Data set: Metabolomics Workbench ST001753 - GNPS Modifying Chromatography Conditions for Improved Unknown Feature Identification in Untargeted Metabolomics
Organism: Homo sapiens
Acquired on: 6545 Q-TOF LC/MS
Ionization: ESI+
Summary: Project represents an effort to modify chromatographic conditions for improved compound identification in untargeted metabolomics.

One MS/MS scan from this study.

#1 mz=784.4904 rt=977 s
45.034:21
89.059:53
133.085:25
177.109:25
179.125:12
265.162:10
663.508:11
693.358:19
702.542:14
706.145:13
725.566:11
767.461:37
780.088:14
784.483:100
[M+NH4]+ of C34H70O18, probably HO-PEG17-OH, OCCOCCOCCOCCOCCOCCOCCOCCOCCOCCOCCOCCOCCOCCOCCOCCOCCO.
